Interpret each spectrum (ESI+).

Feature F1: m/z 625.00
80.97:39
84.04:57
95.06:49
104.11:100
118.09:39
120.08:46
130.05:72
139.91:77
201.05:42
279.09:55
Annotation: Reads as inorganic or metal-containing ion. A better scan would help confirm this. RT = 26 s

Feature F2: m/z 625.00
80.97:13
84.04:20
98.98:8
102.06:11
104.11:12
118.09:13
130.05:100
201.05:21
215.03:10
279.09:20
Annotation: Reads as inorganic or metal-containing ion. A better scan would help confirm this. RT = 26 s

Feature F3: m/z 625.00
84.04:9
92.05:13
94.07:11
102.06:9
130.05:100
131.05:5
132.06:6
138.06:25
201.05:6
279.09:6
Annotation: Reads as inorganic or metal-containing ion. A better scan would help confirm this. RT = 27 s

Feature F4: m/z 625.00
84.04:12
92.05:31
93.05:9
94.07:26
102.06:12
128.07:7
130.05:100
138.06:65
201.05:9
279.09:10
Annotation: Reads as inorganic or metal-containing ion. A better scan would help confirm this. RT = 27 s

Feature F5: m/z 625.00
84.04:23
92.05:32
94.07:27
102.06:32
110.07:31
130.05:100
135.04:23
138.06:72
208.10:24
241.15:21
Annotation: Reads as inorganic or metal-containing ion. A better scan would help confirm this. RT = 28 s

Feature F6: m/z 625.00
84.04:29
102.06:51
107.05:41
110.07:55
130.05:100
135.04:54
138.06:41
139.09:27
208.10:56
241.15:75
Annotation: Reads as inorganic or metal-containing ion. A better scan would help confirm this. RT = 28 s

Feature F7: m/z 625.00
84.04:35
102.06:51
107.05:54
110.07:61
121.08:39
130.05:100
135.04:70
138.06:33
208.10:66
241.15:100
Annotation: Reads as inorganic or metal-containing ion. A better scan would help confirm this. RT = 28 s

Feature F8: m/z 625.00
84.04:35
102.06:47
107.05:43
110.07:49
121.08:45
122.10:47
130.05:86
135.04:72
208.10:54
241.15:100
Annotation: Reads as inorganic or metal-containing ion. A better scan would help confirm this. RT = 29 s

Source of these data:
Source given for the study: cover crops
Preparation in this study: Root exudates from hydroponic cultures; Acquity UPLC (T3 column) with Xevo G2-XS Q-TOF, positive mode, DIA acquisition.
Material: root exudate
Setting: hydroponic
Method: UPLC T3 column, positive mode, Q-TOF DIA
Study: CoverCrop RootExudates LCMS/MS DIA
Repository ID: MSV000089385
